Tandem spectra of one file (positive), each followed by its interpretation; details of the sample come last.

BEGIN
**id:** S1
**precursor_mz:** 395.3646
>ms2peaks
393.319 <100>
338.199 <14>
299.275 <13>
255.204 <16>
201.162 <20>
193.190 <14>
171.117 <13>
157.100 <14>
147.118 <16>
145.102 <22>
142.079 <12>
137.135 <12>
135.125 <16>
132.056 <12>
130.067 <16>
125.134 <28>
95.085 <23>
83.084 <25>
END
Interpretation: Low-mass fragments fit 157.100 C12H13+, 95.085 C7H11+, 83.084 C6H11+. Eluted at 508 s.

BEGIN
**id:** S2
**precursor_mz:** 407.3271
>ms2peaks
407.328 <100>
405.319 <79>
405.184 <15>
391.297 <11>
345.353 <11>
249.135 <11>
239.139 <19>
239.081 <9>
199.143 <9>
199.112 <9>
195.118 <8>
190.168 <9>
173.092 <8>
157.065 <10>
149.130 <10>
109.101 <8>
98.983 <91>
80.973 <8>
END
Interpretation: Ion formula probably C22H48O4P+. Eluted at 508 s.

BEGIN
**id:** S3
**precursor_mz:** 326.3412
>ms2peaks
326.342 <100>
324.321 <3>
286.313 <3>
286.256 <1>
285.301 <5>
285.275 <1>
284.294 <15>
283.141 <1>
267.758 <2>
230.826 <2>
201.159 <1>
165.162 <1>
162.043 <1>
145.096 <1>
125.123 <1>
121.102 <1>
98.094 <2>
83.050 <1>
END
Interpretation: Ion formula probably C21H44NO+. Eluted at 509 s.

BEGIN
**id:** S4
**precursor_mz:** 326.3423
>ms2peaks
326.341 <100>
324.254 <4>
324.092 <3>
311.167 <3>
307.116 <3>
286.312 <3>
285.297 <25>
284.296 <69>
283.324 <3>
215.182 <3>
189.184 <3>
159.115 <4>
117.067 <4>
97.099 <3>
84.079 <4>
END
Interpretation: Composition C21H44NO+; not identified further. A better scan would help confirm this. Eluted at 510 s.

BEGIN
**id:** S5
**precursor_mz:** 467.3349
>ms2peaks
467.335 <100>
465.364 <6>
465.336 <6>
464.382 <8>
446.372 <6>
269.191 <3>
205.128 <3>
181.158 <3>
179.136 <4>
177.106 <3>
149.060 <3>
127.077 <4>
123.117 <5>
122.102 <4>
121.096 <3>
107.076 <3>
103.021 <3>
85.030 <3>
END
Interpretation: Ion formula probably C25H48NaO6+. Another ion of the same compound would help confirm this. Eluted at 512 s.

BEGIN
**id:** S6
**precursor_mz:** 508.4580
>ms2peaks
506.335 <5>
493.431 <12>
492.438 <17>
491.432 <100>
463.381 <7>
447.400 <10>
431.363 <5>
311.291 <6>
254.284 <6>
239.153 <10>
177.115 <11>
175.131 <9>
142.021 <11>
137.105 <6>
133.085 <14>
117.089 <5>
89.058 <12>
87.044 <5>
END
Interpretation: Composition C28H62NO6+; not identified further. A better scan would help confirm this. Eluted at 514 s.

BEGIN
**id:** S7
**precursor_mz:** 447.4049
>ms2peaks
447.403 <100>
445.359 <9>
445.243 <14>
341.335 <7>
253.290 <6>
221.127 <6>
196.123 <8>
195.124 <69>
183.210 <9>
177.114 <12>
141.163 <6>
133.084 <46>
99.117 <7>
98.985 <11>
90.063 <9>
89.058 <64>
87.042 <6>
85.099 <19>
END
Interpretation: Likely formula C26H54O5 ([M+H]+, ion C26H55O5+). Eluted at 514 s.

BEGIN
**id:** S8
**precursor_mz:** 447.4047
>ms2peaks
447.404 <100> C26H55O5+ precursor
445.369 <11>
445.348 <8>
445.242 <13>
341.345 <9>
195.122 <79> C8H19O5+
180.105 <7>
177.110 <23>
169.195 <8> C12H25+
161.132 <11> C12H17+
157.109 <9>
141.163 <14> C10H21+
135.095 <9>
133.087 <38>
111.120 <12>
89.059 <97>
87.042 <8>
85.100 <14>
END
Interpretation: Ion formula probably C26H55O5+. Estimated probability 0.58. Eluted at 515 s.
Possible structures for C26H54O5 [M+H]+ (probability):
  2-[2-[2-(2-octadecoxyethoxy)ethoxy]ethoxy]ethanol, CCCCCCCCCCCCCCCCCCOCCOCCOCCOCCO (0.31)
  something else (0.69)

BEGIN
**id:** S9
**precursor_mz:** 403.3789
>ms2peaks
401.291 <9>
385.339 <10>
338.180 <6>
273.251 <7>
199.159 <12>
189.072 <6>
185.096 <8>
152.105 <8>
151.095 <100> C6H15O4+
150.048 <7>
137.125 <8>
133.085 <53>
127.146 <6>
107.068 <9>
105.072 <8>
89.059 <78>
85.101 <25> C6H13+
83.085 <6> C6H11+
END
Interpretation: Likely formula C24H50O4 ([M+H]+, ion C24H51O4+). Class: Organooxygen compounds. Estimated probability 0.87. Eluted at 516 s.
Possible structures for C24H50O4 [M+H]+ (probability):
  2-[2-(2-octadecoxyethoxy)ethoxy]ethanol, CCCCCCCCCCCCCCCCCCOCCOCCOCCO (0.43)
  something else (0.57)

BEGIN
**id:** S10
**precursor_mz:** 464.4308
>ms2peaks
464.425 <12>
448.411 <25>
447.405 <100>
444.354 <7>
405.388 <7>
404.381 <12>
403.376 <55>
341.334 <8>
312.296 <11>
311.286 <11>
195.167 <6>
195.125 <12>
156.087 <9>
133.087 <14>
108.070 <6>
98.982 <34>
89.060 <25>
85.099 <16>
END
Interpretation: Ion formula probably C26H58NO5+. Eluted at 516 s.

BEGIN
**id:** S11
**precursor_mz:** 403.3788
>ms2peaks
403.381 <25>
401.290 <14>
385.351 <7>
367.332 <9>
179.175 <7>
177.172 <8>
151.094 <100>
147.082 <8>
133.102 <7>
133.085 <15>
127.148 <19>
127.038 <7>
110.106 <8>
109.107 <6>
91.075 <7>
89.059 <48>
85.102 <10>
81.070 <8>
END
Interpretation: Likely formula C24H50O4 ([M+H]+, ion C24H51O4+). Eluted at 517 s.

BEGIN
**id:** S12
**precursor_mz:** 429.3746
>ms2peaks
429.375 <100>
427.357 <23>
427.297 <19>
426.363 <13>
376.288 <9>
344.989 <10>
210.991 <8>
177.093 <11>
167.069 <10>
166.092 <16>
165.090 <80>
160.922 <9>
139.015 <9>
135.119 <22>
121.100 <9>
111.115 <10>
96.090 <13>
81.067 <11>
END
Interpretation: Low-mass fragments fit 121.100 C9H13+. Candidate ion formulas, none certain: C29H49O2+, score 0.29. Eluted at 518 s.

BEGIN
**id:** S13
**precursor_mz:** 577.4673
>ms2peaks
577.465 <8> C32H65O8+ precursor
575.408 <8>
559.477 <6>
559.455 <5> C32H63O7+ loss of H2O
459.374 <4>
340.328 <24>
339.325 <100> C22H43O2+
339.280 <5>
157.100 <6> C12H13+
95.084 <5>
END
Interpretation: Ion formula probably C32H65O8+. Estimated probability 0.71. Eluted at 521 s.
Possible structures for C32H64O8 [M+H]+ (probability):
  CCCCCCCCCCCCCCCCCC(=O)OCCCCOCCOCCOCCOCCOCCO (0.21)
  something else (0.79)

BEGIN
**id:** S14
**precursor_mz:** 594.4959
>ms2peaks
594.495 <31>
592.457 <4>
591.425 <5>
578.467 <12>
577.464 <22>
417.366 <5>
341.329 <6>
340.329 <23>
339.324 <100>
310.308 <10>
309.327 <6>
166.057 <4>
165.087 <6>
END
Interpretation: Ion formula probably C32H68NO8+. Another ion of the same compound would help confirm this. Eluted at 522 s.

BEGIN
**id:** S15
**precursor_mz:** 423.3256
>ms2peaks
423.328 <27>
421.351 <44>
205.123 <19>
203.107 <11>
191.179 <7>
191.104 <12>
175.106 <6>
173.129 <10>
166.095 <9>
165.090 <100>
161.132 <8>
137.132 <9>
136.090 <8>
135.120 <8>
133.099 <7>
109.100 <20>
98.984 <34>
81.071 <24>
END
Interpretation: Ion formula probably C29H43O2+. Eluted at 523 s.

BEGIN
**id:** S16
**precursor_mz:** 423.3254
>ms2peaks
423.326 <30> C29H43O2+ precursor
421.348 <14>
231.137 <12> C15H19O2+ loss of C14H24
205.123 <29>
203.179 <11> C15H23+
203.105 <15> C13H15O2+
179.108 <19>
177.090 <15> C11H13O2+
166.093 <9>
165.089 <100> C10H13O2+
149.133 <11>
137.132 <13> C10H17+
137.094 <16>
123.116 <9> C9H15+
121.100 <13> C9H13+
98.983 <12>
95.084 <9> C7H11+
81.069 <14> C6H9+
END
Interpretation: Ion formula probably C29H43O2+. Class: Prenol lipids. Estimated probability 0.83. Eluted at 523 s.
Possible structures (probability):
  CC(C)=CCCC(C)=CC=CC(C)=CCCC1(C)CCc2c(C)c(O)c(C)c(C)c2O1 as [M+H]+ (0.15)
  Vatiquinone, CC(C)=CCCC(C)=CCCC(C)=CCCC(C)(O)CCC1=C(C)C(=O)C(C)=C(C)C1=O as [M+H-H2O]+ (0.06)
  something else (0.79)

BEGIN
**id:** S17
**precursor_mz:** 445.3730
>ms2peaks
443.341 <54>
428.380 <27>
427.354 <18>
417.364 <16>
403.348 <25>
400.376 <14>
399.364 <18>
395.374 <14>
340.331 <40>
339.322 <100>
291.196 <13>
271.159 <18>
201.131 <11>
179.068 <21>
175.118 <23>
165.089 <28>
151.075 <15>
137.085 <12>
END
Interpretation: Low-mass fragments fit 151.075 C9H11O2+. Eluted at 524 s.

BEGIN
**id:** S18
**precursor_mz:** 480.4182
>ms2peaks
480.418 <4> C26H59NO4P+ precursor
477.434 <4>
436.358 <9>
435.358 <5> C24H52O4P+ loss of C2H7N
268.171 <5>
267.167 <13>
116.994 <6>
100.986 <12>
98.983 <100> H4O4P+
END
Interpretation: Likely formula C26H55O4P ([M+NH4]+, ion C26H59NO4P+). Estimated probability 0.78. Eluted at 527 s.
Possible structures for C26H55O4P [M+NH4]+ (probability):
  didodecyl ethyl phosphate, CCCCCCCCCCCCOP(=O)(OCC)OCCCCCCCCCCCC (0.30)
  something else (0.70)

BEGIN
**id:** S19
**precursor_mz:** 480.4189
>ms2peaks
437.366 <11>
436.361 <14>
435.356 <12> C24H52O4P+ loss of C2H7N
268.180 <5>
267.170 <11> C12H28O4P+
141.167 <4>
116.996 <5>
100.988 <4>
98.984 <100> H4O4P+
END
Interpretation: Likely formula C26H55O4P ([M+NH4]+, ion C26H59NO4P+). Estimated probability 0.77. Eluted at 528 s.
Possible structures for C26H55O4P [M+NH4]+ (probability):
  didodecyl ethyl phosphate, CCCCCCCCCCCCOP(=O)(OCC)OCCCCCCCCCCCC (0.30)
  something else (0.70)

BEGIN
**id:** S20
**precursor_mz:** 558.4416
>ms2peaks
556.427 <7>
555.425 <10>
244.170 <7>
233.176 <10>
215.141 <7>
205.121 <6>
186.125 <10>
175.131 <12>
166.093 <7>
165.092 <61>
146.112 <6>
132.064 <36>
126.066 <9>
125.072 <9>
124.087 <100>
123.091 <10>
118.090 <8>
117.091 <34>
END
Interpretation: Low-mass fragments fit 123.091 C7H11N2+, 117.091 C6H13O2+. Eluted at 529 s.

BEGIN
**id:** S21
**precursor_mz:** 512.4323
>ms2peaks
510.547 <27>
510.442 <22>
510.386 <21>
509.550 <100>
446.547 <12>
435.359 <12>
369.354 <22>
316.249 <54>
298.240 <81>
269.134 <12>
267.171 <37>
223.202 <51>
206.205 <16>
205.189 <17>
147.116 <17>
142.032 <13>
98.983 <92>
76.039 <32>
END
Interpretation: Low-mass fragments fit 147.116 C11H15+, 76.039 C2H6NO2+. Eluted at 531 s.

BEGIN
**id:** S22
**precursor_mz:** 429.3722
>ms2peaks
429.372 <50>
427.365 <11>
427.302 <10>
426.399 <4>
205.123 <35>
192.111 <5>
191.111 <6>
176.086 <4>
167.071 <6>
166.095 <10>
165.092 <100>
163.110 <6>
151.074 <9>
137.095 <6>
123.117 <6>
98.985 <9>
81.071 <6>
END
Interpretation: Composition C29H49O2+; not identified further. Eluted at 532 s.

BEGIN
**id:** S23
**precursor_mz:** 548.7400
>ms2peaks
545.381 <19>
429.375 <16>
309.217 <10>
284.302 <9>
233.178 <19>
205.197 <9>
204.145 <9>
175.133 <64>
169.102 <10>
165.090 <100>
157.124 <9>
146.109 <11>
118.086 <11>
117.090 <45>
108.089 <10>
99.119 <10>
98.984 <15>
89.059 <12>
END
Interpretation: Low-mass fragments fit 118.086 C5H12NO2+, 89.059 C4H9O2+. Eluted at 533 s.

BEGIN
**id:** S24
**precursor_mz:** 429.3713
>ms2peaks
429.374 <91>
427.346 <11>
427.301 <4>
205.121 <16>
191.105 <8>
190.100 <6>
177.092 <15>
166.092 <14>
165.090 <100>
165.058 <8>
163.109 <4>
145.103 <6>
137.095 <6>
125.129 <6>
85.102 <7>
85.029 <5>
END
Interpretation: Low-mass fragments fit 85.102 C6H13+. Candidate ion formulas, none certain: C29H49O2+, score 0.47. Eluted at 535 s.

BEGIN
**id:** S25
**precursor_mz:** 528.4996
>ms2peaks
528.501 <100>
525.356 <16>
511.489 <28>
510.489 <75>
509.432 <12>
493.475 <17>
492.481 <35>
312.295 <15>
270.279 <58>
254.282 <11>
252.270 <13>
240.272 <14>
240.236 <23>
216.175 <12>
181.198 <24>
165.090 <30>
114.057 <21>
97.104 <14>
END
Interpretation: Precursor loses H2O to 510.489. Eluted at 535 s.

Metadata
Source: Homo sapiens
MS platform: maXis impact HD
Study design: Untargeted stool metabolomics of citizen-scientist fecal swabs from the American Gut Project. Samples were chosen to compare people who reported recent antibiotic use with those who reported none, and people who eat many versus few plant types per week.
Extract: 90% ethanol-water
Method: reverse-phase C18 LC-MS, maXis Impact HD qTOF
Material: stool (fecal swab)
Study: American Gut Phase 1 - Metabolomics
Tags: human, stool, fecal, metabolome
